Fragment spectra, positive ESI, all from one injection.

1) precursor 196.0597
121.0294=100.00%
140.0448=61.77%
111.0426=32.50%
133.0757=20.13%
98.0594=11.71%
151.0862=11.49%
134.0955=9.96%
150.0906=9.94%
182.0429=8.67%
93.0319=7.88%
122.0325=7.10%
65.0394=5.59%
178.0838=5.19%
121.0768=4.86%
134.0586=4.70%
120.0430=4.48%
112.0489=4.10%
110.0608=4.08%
Composition C9H10NO4+; not identified further. This scan alone may not settle the call. Retention 0.9 min.

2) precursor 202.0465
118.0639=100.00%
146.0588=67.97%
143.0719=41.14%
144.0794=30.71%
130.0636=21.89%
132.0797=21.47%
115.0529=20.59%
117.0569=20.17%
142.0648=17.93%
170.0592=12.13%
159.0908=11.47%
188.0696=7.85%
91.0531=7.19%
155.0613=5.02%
Tentative composition C9H9NNaO3+. Possibly formed in the source. (p = 0.51). Retention 0.9 min.
Peak formulas, by exact mass: 91.0531 C7H7+ (loss of C2H2NNaO3); 115.0529 C9H7+ (loss of H2NNaO3); 118.0639 C8H8N+ (loss of CHNaO3)

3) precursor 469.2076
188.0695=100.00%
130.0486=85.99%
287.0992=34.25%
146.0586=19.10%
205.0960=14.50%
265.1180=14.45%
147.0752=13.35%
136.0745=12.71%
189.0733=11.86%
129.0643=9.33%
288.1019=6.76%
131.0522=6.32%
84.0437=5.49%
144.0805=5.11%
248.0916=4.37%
Tentative composition C24H29N4O6+. Likely class: Carboxylic acids and derivatives. This scan alone may not settle the call. (p = 0.74). Retention 0.9 min.
Peak formulas, by exact mass: 84.0437 C4H6NO+; 129.0643 C5H9N2O2+; 130.0486 C5H8NO3+; 136.0745 C8H10NO+; 144.0805 C10H10N+; 146.0586 C9H8NO+; 147.0752 C5H11N2O3+; 188.0695 C11H10NO2+; 205.0960 C11H13N2O2+; 248.0916 C13H14NO4+; 287.0992 C15H15N2O4+ (loss of C9H14N2O2)

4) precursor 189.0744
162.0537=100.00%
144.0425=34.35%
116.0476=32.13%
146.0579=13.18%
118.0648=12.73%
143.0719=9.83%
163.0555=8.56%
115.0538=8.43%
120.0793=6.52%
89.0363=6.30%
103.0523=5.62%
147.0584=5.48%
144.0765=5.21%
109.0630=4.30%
Fragments with one fitting formula: 115.0538 C9H7+. Formula: undetermined. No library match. Retention 1.0 min.

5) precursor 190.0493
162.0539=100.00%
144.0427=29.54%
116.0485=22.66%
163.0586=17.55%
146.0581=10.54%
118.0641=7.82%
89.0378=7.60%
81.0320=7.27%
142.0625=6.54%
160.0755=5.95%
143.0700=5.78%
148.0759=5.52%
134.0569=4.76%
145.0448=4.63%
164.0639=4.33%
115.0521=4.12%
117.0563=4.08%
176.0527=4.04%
Likely Kynurenic acid, O=C(O)c1cc(=O)c2ccccc2[nH]1 (C10H7NO3, [M+H]+). Likely class: Quinolines and derivatives. (p = 0.76). Retention 1.1 min.
Peak formulas, by exact mass: 81.0320 C5H5O+ (loss of C5H3NO2); 89.0378 C7H5+ (loss of C3H3NO3); 115.0521 C9H7+ (loss of CHNO3); 116.0485 C8H6N+ (loss of C2H2O3); 118.0641 C8H8N+ (loss of C2O3); 144.0427 C9H6NO+ (loss of CH2O2); 146.0581 C9H8NO+ (loss of CO2); 162.0539 C9H8NO2+ (loss of CO)
Possible structures for C10H7NO3 [M+H]+ (probability): Kynurenic acid, O=C(O)c1cc(=O)c2ccccc2[nH]1, p=0.76; 8-hydroxy-2-quinolinecarboxylic acid, O=C(O)c1ccc2cccc(O)c2n1, p=0.05; none of these, p=0.19

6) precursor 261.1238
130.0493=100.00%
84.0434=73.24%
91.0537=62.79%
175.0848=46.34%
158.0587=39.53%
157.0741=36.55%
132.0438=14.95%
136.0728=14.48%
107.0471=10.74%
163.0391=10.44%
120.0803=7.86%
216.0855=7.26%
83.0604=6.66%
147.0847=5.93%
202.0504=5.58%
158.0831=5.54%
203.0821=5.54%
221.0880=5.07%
Fragments with one fitting formula: 130.0493 C5H8NO3+, 120.0803 C8H10N+, 91.0537 C7H7+, 83.0604 C4H7N2+. Possible markers: 91.0537 (benzyl or tropylium). Tentative formulas, best first: C14H17N2O3+ (79% of fragment height). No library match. Retention 1.4 min.

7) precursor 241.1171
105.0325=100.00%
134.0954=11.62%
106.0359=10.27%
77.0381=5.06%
Tentative composition C11H17N2O4+. (p = 0.81). Retention 1.4 min.
Peak formulas, by exact mass: 77.0381 C6H5+ (loss of C5H12N2O4); 105.0325 C7H5O+ (loss of C4H12N2O3); 134.0954 C9H12N+ (loss of C2H5NO4)

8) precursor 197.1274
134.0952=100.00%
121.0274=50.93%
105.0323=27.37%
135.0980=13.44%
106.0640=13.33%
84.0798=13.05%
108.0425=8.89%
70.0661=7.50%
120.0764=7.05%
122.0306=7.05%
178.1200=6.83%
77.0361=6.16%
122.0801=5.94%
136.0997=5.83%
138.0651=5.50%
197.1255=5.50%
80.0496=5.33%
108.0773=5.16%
Tentatively alpha-Amino-1H-pyrrole-1-hexanoic acid, NC(CCCCn1cccc1)C(=O)O (C10H16N2O2, [M+H]+). Likely class: Carboxylic acids and derivatives. (p = 0.52). Retention 1.4 min.
Peak formulas, by exact mass: 80.0496 C5H6N+ (loss of C5H11NO2); 84.0798 C5H10N+ (loss of C5H7NO2); 105.0323 C7H5O+ (loss of C3H12N2O); 106.0640 C7H8N+ (loss of C3H9NO2); 108.0425 C6H6NO+ (loss of C4H11NO); 134.0952 C9H12N+ (loss of CH5NO2); 197.1255 C10H17N2O2+ precursor
Possible structures for C10H16N2O2 [M+H]+ (probability): alpha-Amino-1H-pyrrole-1-hexanoic acid, NC(CCCCn1cccc1)C(=O)O, p=0.52; 2-amino-6-(1H-pyrrol-2-yl)hexanoic acid, NC(CCCCc1ccc[nH]1)C(=O)O, p=0.05; none of these, p=0.43

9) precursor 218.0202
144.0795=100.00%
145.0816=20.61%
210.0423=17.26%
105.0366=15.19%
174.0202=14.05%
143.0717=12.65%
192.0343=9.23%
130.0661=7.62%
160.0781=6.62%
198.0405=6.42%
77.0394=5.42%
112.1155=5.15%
Tentative composition C9H9KNO3+. This ion alone may not settle the call. Some main peaks are unassigned, so the spectrum may be mixed. Retention 1.5 min.

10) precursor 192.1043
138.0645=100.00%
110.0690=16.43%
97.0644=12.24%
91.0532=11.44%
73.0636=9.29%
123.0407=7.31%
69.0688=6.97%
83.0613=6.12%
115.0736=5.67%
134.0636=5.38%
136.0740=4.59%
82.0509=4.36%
Tentative composition C8H18NO2S+. The call may need more than this one scan. Some main peaks are unassigned, so the spectrum may be mixed. Retention 1.9 min.

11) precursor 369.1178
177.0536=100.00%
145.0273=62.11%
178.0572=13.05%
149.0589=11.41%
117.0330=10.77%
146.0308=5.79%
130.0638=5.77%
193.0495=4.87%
Tentatively 3-O-Feruloylquinic acid, COc1cc(C=CC(=O)OC2CC(O)(C(=O)O)CC(O)C2O)ccc1O (C17H20O9, [M+H]+). Likely class: Organooxygen compounds. (p = 0.68). Retention 2.2 min.
Peak formulas, by exact mass: 117.0330 C8H5O+; 145.0273 C9H5O2+; 149.0589 C9H9O2+; 177.0536 C10H9O3+ (loss of C7H12O6); 193.0495 C10H9O4+ (loss of C7H12O5)
Possible structures for C17H20O9 [M+H]+ (probability): 3-O-Feruloylquinic acid, COc1cc(C=CC(=O)OC2CC(O)(C(=O)O)CC(O)C2O)ccc1O, p=0.68; COc1ccc(C=CC(=O)OC2CC(O)(C(=O)O)CC(O)C2O)cc1O, p=0.08; 4-Feruloylquinic acid, COc1cc(C=CC(=O)OC2C(O)CC(O)(C(=O)O)CC2O)ccc1O, p=0.04; none of these, p=0.20

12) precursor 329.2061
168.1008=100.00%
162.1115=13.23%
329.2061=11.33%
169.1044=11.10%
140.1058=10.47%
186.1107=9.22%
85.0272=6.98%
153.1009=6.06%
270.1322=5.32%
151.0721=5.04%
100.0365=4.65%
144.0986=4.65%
C16H29N2O5+; most likely C16H28N2O5 as [M+H]+. No structure assigned. (p = 0.80). Retention 2.2 min.
Peak formulas, by exact mass: 85.0272 C4H5O2+; 140.1058 C8H14NO+ (loss of C8H15NO4); 153.1009 C8H13N2O+ (loss of C8H16O4); 162.1115 C7H16NO3+ (loss of C9H13NO2); 168.1008 C9H14NO2+ (loss of C7H15NO3); 186.1107 C9H16NO3+ (loss of C7H13NO2); 270.1322 C13H20NO5+ (loss of C3H9N); 329.2061 C16H29N2O5+ precursor
Possible structures for C16H28N2O5 [M+H]+ (probability): C[N+](C)(C)CC(CC(=O)[O-])OC(=O)CCC(=O)N1CCCCC1 (in silico), p=0.18; none of these, p=0.82

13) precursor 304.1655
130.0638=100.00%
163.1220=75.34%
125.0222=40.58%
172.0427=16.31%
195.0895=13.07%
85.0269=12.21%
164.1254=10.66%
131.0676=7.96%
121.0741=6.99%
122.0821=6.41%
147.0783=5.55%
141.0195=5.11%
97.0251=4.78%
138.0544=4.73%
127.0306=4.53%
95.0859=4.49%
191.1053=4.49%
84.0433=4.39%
Tentative formulas, best first: C16H22N3O3+ (86% of fragment height). The first would be C16H21N3O3 as [M+H]+. If C16H22N3O3+: fragment formulas: 195.0895 C13H11N2+, 191.1053 C12H15O2+, 163.1220 C10H15N2+, 138.0544 C7H8NO2+, 130.0638 C9H8N+, 125.0222 C6H5O3+, 121.0741 C7H9N2+, 95.0859 C7H11+, 85.0269 C4H5O2+, 84.0433 C4H6NO+. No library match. Retention 2.3 min.

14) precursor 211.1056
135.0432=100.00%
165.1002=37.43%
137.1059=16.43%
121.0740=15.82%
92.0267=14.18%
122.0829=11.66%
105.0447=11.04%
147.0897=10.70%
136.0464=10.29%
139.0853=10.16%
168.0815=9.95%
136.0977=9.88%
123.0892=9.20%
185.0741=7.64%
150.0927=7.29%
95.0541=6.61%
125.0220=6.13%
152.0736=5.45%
Precursor loses CH2O2 to 165.1002, CH2O2 + H2O to 147.0897, C2H2O3 to 137.1059. Tentative formulas, best first: C10H15N2O3+ (64% of fragment height). The first would be C10H14N2O3 as [M+H]+. If C10H15N2O3+: assigned ions: 165.1002 C9H13N2O+, 147.0897 C9H11N2+, 139.0853 C7H11N2O+, 137.1059 C8H13N2+, 135.0432 C8H7O2+, 125.0220 C6H5O3+, 121.0740 C7H9N2+, 105.0447 C6H5N2+. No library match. Retention 2.3 min.

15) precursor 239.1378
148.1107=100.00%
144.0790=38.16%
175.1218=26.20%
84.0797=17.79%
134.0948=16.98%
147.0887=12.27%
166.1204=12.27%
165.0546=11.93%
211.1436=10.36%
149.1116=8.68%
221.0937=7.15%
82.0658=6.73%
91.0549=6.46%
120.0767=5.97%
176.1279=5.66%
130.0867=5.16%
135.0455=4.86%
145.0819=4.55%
C12H19N2O3+; most likely C12H18N2O3 as [M+H]+. No structure assigned. (p = 0.82). Retention 2.4 min.
Peak formulas, by exact mass: 82.0658 C5H8N+ (loss of C7H11NO3); 84.0797 C5H10N+ (loss of C7H9NO3); 91.0549 C7H7+ (loss of C5H12N2O3); 130.0867 C6H12NO2+ (loss of C6H7NO); 134.0948 C9H12N+ (loss of C3H7NO3); 144.0790 C10H10N+ (loss of C2H9NO3); 148.1107 C10H14N+ (loss of C2H5NO3); 165.0546 C9H9O3+ (loss of C3H10N2); 166.1204 C10H16NO+ (loss of C2H3NO2); 175.1218 C11H15N2+ (loss of CH2O2 + H2O); 211.1436 C11H19N2O2+ (loss of CO)

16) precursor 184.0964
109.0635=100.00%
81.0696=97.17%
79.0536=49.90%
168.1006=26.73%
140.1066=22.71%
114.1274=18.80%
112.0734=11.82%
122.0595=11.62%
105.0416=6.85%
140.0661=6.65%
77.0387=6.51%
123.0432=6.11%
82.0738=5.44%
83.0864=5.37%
C9H14NO3+; most likely C9H13NO3 as [M+H]+. No structure assigned. (p = 0.89). Retention 2.5 min.
Peak formulas, by exact mass: 77.0387 C6H5+ (loss of C3H9NO3); 79.0536 C6H7+ (loss of C3H7NO3); 81.0696 C6H9+ (loss of C3H5NO3); 109.0635 C7H9O+ (loss of C2H5NO2); 122.0595 C7H8NO+ (loss of C2H6O2); 123.0432 C7H7O2+ (loss of C2H7NO); 140.1066 C8H14NO+ (loss of CO2)
Possible structures for C9H13NO3 [M+H]+ (probability): 3,4,5,6-Tetrahydrohippurate, O=C(O)CNC(=O)C1=CCCCC1, p=0.16; O=C(O)CNC(=O)C=C1CCCC1 (in silico), p=0.04; none of these, p=0.80

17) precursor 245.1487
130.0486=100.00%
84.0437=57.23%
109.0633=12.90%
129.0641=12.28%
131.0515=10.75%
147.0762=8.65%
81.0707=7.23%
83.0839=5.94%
Likely hexanoylglutamine, CCCCCC(=O)NC(CCC(N)=O)C(=O)O (C11H20N2O4, [M+H]+). Likely class: Carboxylic acids and derivatives. (p = 0.76). Retention 2.5 min.
Peak formulas, by exact mass: 81.0707 C6H9+ (loss of C5H12N2O4); 83.0839 C6H11+ (loss of C5H10N2O4); 84.0437 C4H6NO+ (loss of C7H15NO3); 109.0633 C7H9O+ (loss of C4H12N2O3); 129.0641 C5H9N2O2+ (loss of C6H12O2); 130.0486 C5H8NO3+ (piece *C(CCC(N)=O)C(=O)O); 147.0762 C5H11N2O3+ (piece *NC(CCC(N)=O)C(=O)O)
Possible structures for C11H20N2O4 [M+H]+ (probability): hexanoylglutamine, CCCCCC(=O)NC(CCC(N)=O)C(=O)O, p=0.76; none of these, p=0.24

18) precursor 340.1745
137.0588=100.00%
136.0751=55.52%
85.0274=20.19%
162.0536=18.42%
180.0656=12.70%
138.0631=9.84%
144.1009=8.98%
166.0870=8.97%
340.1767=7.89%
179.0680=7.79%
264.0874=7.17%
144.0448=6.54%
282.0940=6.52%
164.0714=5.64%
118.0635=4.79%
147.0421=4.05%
C17H26NO6+; most likely C17H25NO6 as [M+H]+. No structure assigned. (p = 0.89). Retention 2.5 min.
Peak formulas, by exact mass: 85.0274 C4H5O2+; 118.0635 C8H8N+; 136.0751 C8H10NO+; 137.0588 C8H9O2+; 144.1009 C7H14NO2+ (loss of C10H12O4); 147.0421 C9H7O2+ (loss of C8H19NO4); 162.0536 C9H8NO2+ (loss of C8H18O4); 179.0680 C10H11O3+ (loss of C7H15NO3); 180.0656 C9H10NO3+ (loss of C8H16O3); 282.0940 C13H16NO6+ (loss of C4H10); 340.1767 C17H26NO6+ precursor
Possible structures for C17H25NO6 [M+H]+ (probability): COc1cc(CCC(=O)OC(CC(=O)[O-])C[N+](C)(C)C)ccc1O (in silico), p=0.13; none of these, p=0.87

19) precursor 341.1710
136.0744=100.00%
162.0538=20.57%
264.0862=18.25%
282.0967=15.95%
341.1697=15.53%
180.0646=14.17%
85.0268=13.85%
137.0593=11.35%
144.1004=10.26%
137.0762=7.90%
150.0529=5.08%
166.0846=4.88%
Precursor loses C3H9N to 282.0967. Tentative formulas, best first: C16H25N2O6+ (90% of fragment height). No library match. Retention 2.6 min.

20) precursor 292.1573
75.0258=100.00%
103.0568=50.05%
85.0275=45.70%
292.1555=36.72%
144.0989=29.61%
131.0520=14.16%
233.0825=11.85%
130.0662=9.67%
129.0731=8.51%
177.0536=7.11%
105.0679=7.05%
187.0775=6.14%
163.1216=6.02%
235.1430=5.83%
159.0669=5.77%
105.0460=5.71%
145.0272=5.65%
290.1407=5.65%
Tentative composition C13H26NO4S+. (p = 0.76). Retention 2.6 min.
Peak formulas, by exact mass: 75.0258 C3H7S+; 85.0275 C4H5O2+; 103.0568 C5H11S+ (loss of C8H15NO4); 105.0679 C8H9+ (loss of C5H17NO4S); 129.0731 C7H13S+ (loss of C6H13NO4); 130.0662 C6H12NS+ (loss of C7H14O4); 131.0520 C6H11OS+ (loss of C7H15NO3); 187.0775 C9H15O2S+ (loss of C4H11NO2); 233.0825 C10H17O4S+ (loss of C3H9N); 292.1555 C13H26NO4S+ precursor

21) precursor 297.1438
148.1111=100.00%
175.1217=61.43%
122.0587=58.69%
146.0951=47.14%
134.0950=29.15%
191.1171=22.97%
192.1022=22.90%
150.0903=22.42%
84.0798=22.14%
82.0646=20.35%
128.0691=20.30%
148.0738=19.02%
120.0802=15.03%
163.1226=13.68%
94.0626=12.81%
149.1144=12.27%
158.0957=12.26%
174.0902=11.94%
C14H21N2O5+; most likely C14H20N2O5 as [M+H]+. No structure assigned. Likely class: Carboxylic acids and derivatives. (p = 0.88). Retention 2.7 min.
Peak formulas, by exact mass: 82.0646 C5H8N+; 84.0798 C5H10N+; 120.0802 C8H10N+ (loss of C6H11NO5); 122.0587 C7H8NO+ (loss of C7H13NO4); 128.0691 C6H10NO2+ (loss of C8H11NO3); 134.0950 C9H12N+ (loss of C5H9NO5); 146.0951 C10H12N+ (loss of C4H9NO5); 148.0738 C9H10NO+ (loss of C5H11NO4); 148.1111 C10H14N+ (loss of C4H7NO5); 150.0903 C9H12NO+ (loss of C5H9NO4); 158.0957 C11H12N+ (loss of C3H9NO5); 163.1226 C10H15N2+ (loss of C4H6O5); 174.0902 C11H12NO+ (loss of C3H9NO4); 175.1217 C11H15N2+ (loss of C3H6O5); 191.1171 C11H15N2O+ (loss of C3H6O4)
Possible structures for C14H20N2O5 [M+H]+ (probability): CC(=O)NC(CCCCn1c(C=O)ccc1CO)C(=O)O (in silico), p=0.06; CC(=O)OCc1ccc(C=O)n1CCCCC(N)C(=O)O (in silico), p=0.06; none of these, p=0.88

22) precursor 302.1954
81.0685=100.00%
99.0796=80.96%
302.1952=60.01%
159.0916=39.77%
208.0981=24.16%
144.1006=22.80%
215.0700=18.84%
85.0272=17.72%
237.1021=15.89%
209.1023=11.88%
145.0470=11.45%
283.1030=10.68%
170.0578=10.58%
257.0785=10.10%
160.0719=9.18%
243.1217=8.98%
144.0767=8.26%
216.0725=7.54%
C15H28NO5+; most likely C15H27NO5 as [M+H]+. No structure assigned. This scan alone may not settle the call. (p = 0.87). Retention 2.7 min.
Peak formulas, by exact mass: 81.0685 C6H9+; 85.0272 C4H5O2+; 99.0796 C6H11O+; 144.1006 C7H14NO2+ (loss of C8H14O3); 243.1217 C12H19O5+ (loss of C3H9N); 302.1952 C15H28NO5+ precursor
Possible structures for C15H27NO5 [M+H]+ (probability): CC1CCCC(CC(=O)OC(CC(=O)[O-])C[N+](C)(C)C)O1 (in silico), p=0.11; CCC1CCC(CC(=O)OC(CC(=O)[O-])C[N+](C)(C)C)O1 (in silico), p=0.03; none of these, p=0.86

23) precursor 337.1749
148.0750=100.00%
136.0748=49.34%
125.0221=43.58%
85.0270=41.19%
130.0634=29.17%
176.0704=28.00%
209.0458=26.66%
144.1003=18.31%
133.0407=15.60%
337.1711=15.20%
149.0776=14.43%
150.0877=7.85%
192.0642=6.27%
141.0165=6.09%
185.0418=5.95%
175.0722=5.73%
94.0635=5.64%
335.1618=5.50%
Tentative composition C17H25N2O5+. (p = 0.59). Retention 2.9 min.
Peak formulas, by exact mass: 85.0270 C4H5O2+; 94.0635 C6H8N+; 125.0221 C6H5O3+; 130.0634 C9H8N+; 136.0748 C8H10NO+; 141.0165 C6H5O4+ (loss of C11H20N2O); 144.1003 C7H14NO2+ (loss of C10H11NO3); 148.0750 C9H10NO+ (loss of C8H15NO4); 176.0704 C10H10NO2+ (loss of C7H15NO3); 185.0418 C8H9O5+ (loss of C9H16N2); 192.0642 C10H10NO3+ (loss of C7H15NO2); 337.1711 C17H25N2O5+ precursor

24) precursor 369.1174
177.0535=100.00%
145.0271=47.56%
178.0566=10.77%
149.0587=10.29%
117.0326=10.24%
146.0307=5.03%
Tentatively 3-O-Feruloylquinic acid, COc1cc(C=CC(=O)OC2CC(O)(C(=O)O)CC(O)C2O)ccc1O (C17H20O9, [M+H]+). Likely class: Organooxygen compounds. (p = 0.69). Retention 2.9 min.
Peak formulas, by exact mass: 117.0326 C8H5O+; 145.0271 C9H5O2+; 149.0587 C9H9O2+; 177.0535 C10H9O3+ (loss of C7H12O6)
Possible structures for C17H20O9 [M+H]+ (probability): 3-O-Feruloylquinic acid, COc1cc(C=CC(=O)OC2CC(O)(C(=O)O)CC(O)C2O)ccc1O, p=0.69; COc1ccc(C=CC(=O)OC2CC(O)(C(=O)O)CC(O)C2O)cc1O, p=0.08; 4-Feruloylquinic acid, COc1cc(C=CC(=O)OC2C(O)CC(O)(C(=O)O)CC2O)ccc1O, p=0.04; none of these, p=0.19

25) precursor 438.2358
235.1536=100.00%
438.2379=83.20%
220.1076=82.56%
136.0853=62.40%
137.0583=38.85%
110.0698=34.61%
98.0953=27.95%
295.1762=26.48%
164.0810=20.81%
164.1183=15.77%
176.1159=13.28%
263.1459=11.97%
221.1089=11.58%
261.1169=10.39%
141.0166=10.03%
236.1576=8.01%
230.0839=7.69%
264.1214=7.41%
Precursor loses C8H13NO5 to 235.1536. Fragments with one fitting formula: 98.0953 C6H12N+. Formula: undetermined. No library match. Retention 2.9 min.

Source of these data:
Sample origin: Homo sapiens
MS platform: maXis
Treatment: storage in freezer for 3 months
Material: urine
Dataset: Urine Storage Study 5.16.22
Keywords: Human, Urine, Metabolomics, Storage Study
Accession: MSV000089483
